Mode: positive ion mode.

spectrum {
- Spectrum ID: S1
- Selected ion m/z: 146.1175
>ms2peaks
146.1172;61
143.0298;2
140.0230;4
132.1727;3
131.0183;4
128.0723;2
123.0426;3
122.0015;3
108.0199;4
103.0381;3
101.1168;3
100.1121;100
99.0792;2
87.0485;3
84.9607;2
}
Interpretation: Best ion formula, uncertain: C7H16NO2+. This spectrum alone may not be enough to confirm it. Estimated probability 0.61. tR 0.7 min.
Assigned peaks: 146.1172 = C7H16NO2+ (precursor) | 100.1121 = C6H14N+ loss of CH2O2

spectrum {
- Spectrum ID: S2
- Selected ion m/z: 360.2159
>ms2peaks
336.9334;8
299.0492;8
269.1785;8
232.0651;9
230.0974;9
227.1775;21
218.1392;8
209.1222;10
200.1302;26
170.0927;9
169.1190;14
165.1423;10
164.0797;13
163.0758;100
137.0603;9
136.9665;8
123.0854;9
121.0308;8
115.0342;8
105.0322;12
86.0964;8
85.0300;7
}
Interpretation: By mass alone: 137.0603 C8H9O2+, 86.0964 C5H12N+. Formula: undetermined. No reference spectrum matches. tR 1.4 min.

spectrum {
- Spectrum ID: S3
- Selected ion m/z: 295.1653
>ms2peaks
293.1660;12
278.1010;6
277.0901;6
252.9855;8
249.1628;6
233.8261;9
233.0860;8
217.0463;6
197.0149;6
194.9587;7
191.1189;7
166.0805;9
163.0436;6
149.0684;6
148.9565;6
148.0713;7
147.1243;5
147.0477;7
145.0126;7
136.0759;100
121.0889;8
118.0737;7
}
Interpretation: Ion C15H23N2O4+, likely [M+H]+ of C15H22N2O4; structure open. Estimated probability 0.84. tR 1.4 min.
Assigned peaks: 191.1189 = C11H15N2O+ | 136.0759 = C8H10NO+

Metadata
Sample origin: Homo sapiens
MS platform: maXis
Preparation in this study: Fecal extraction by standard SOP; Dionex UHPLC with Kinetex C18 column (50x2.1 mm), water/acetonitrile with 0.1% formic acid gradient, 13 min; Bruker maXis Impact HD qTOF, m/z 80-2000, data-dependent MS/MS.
Material: feces
Project: Danone fermentation study
